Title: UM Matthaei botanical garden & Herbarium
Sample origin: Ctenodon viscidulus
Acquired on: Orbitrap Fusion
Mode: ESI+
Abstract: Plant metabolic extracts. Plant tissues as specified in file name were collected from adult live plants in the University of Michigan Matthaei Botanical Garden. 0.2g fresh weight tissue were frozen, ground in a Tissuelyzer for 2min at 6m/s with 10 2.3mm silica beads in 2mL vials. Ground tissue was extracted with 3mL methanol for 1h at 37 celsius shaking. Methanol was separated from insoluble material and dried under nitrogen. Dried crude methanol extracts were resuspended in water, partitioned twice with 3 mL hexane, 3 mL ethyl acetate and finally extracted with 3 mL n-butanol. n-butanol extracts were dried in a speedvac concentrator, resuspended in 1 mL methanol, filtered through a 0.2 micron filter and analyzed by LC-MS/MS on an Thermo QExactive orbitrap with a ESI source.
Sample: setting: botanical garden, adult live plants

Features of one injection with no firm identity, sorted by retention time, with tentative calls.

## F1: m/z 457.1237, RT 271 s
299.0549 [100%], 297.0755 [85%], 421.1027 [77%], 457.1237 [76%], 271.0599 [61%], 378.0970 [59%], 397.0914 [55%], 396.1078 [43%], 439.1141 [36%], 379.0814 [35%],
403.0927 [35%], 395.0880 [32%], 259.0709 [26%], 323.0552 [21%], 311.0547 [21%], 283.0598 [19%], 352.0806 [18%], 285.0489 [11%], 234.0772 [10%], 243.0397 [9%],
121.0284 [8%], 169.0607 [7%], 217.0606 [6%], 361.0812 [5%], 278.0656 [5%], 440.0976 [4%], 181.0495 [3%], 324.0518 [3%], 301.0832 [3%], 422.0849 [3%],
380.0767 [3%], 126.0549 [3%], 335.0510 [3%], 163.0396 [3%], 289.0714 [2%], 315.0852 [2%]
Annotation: Fragments: 299.0549 C16H11O6+, 297.0755 C17H13O5+. Likely formula C22H20N2O9 ([M+H]+, ion C22H21N2O9+).

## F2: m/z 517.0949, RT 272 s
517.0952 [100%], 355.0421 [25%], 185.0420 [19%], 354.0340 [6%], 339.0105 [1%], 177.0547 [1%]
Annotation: [M+Na]+ of C22H22O13; a weak lead is Laricitrin 3-O-glucoside, COc1cc(-c2oc3cc(O)cc(O)c3c(=O)c2OC2OC(CO)C(O)C(O)C2O)cc(O)c1O or something close to it. Likely class: Flavonoids.
Structure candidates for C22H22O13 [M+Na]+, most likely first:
- Laricitrin 3-O-glucoside, COc1cc(-c2oc3cc(O)cc(O)c3c(=O)c2OC2OC(CO)C(O)C(O)C2O)cc(O)c1O 11%
- COc1c(O)cc2oc(-c3ccc(O)c(O)c3)c(OC3OC(CO)C(O)C(O)C3O)c(=O)c2c1O 3%
- not listed 86%

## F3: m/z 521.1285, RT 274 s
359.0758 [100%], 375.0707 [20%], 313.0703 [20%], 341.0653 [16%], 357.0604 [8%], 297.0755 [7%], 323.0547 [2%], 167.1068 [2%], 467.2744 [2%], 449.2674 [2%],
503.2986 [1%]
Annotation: Best ion formula, uncertain: C24H25O13+.

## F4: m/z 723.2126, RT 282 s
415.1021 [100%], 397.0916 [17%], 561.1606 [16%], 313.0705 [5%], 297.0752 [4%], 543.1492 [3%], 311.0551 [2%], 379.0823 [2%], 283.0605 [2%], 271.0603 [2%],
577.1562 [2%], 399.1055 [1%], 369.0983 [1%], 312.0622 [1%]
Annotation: Likely formula C33H38O18 ([M+H]+, ion C33H39O18+). Likely class: Flavonoids.

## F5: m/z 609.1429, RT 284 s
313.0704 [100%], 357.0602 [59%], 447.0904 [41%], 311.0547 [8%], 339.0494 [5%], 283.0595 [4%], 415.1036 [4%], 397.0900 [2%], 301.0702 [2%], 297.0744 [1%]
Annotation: Best ion formula, uncertain: C27H29O16+.

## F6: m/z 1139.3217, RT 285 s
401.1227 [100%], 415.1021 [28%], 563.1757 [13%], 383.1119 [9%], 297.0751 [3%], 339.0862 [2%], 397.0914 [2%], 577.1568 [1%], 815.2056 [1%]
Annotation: Composition C54H59O27+; not identified further. This scan alone may not settle the call.

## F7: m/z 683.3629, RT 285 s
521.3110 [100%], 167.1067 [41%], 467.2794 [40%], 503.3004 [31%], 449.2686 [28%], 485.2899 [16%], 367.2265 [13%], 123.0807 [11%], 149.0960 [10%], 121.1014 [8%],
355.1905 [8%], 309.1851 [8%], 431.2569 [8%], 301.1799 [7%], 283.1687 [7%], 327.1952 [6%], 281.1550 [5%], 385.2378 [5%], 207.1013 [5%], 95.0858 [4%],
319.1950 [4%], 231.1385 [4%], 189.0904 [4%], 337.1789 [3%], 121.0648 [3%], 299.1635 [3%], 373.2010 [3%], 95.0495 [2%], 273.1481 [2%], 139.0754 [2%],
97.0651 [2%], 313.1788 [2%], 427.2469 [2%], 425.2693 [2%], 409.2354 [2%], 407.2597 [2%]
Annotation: Likely formula C35H54O13 ([M+H]+, ion C35H55O13+).

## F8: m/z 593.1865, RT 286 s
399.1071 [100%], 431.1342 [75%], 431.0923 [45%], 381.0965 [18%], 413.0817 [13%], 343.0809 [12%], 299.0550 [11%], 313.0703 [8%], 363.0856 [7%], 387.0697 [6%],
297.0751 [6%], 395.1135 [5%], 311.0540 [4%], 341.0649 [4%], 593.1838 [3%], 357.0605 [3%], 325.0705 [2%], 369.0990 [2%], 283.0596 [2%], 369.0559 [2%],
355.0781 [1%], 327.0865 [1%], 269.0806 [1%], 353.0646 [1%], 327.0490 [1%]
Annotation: Fragment formulas: 431.1342 C22H23O9+, 399.1071 C21H19O8+, 381.0965 C21H17O7+, 343.0809 C18H15O7+, 313.0703 C17H13O6+, 299.0550 C16H11O6+. Best ion formula, uncertain: C28H33O14+.

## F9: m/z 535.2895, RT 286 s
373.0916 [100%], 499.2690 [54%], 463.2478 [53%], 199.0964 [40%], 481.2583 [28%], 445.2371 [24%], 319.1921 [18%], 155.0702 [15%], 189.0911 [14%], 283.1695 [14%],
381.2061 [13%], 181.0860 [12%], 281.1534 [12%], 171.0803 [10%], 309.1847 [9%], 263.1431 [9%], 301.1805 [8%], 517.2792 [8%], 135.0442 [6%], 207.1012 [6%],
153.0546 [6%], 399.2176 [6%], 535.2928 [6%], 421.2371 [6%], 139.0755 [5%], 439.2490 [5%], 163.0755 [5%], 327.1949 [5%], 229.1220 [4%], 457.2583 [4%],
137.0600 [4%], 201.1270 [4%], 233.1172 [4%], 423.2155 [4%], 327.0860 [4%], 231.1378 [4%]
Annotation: Likely formula C29H42O9 ([M+H]+, ion C29H43O9+).

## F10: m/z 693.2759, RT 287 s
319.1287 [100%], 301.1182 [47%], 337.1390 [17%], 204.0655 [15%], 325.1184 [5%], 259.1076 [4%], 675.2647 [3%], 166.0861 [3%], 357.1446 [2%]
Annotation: Likely formula C35H40N4O11 ([M+H]+, ion C35H41N4O11+). Likely class: Tetrapyrroles and derivatives.
Structure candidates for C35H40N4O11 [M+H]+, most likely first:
- COC(=O)C1C(=O)c2c([nH]c(Cc3[nH]c(C=O)c(C)c3CCO)c2C)C1c1[nH]c(C=C2NC(=O)C(C(O)CO)=C2CO)c(C)c1CCC(=O)O (in silico) 11%
- not listed 89%

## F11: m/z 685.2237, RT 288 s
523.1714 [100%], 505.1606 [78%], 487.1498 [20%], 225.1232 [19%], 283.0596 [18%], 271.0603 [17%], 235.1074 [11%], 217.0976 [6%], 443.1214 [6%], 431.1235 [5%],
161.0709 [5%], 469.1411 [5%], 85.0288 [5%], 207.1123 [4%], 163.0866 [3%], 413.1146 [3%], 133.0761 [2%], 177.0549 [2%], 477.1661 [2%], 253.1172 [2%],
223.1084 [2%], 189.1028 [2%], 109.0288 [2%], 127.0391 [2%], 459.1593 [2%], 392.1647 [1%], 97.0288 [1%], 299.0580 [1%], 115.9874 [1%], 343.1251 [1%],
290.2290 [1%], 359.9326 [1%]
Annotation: Best ion formula, uncertain: C38H37O12+. This scan alone may not settle the call.

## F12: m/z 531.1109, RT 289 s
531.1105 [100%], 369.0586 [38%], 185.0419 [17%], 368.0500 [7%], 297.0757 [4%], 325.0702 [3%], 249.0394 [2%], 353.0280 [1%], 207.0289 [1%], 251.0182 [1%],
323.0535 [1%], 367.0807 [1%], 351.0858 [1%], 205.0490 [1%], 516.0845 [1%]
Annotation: [M+Na]+ of C23H24O13; probably Syringetin-3-O-glucoside, COc1cc(-c2oc3cc(O)cc(O)c3c(=O)c2OC2OC(CO)C(O)C(O)C2O)cc(OC)c1O or a near isomer. Likely class: Flavonoids.
Structure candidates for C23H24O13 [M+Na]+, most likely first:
- Syringetin-3-O-glucoside, COc1cc(-c2oc3cc(O)cc(O)c3c(=O)c2OC2OC(CO)C(O)C(O)C2O)cc(OC)c1O 7%
- eupatolitin 3-glucoside, COc1cc2oc(-c3ccc(O)c(O)c3)c(OC3OC(CO)C(O)C(O)C3O)c(=O)c2c(O)c1OC 4%
- not listed 89%

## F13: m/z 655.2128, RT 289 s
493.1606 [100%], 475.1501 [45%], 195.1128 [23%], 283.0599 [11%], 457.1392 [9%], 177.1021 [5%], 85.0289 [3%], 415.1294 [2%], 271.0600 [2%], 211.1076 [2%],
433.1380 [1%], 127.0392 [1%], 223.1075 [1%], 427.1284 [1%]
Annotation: Ranked ion formulas (unconfirmed): C32H35N2O13+ 0.12. Precursor loses C6H10O5 to 493.1606, C6H12O6 to 475.1501.

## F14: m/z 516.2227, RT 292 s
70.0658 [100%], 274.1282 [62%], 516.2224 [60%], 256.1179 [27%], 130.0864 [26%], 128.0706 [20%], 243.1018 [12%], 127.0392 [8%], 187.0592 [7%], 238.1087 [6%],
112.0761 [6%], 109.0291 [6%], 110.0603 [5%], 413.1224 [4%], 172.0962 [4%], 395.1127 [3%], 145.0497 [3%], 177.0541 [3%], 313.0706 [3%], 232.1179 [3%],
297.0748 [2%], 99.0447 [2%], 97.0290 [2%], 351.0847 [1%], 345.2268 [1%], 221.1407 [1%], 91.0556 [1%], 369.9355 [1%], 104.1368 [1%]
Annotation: Ranked ion formulas (unconfirmed): C27H34NO9+ 0.79. By mass alone: 130.0864 C6H12NO2+, 127.0392 C6H7O3+, 112.0761 C6H10NO+, 109.0291 C6H5O2+, 70.0658 C4H8N+. Commonly read as 70.0658 (proline immonium), though other structures fit.

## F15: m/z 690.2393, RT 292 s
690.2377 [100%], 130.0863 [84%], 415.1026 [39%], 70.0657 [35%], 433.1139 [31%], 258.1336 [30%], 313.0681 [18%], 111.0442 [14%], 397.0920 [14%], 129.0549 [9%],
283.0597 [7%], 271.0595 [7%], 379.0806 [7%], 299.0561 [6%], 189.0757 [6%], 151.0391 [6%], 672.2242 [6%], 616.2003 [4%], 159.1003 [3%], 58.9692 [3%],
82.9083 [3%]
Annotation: Ranked ion formulas (unconfirmed): C31H41NNaO15+ 0.11. By mass alone: 129.0549 C6H9O3+, 111.0442 C6H7O2+, 70.0657 C4H8N+. Commonly read as 70.0657 (proline immonium), though other structures fit.
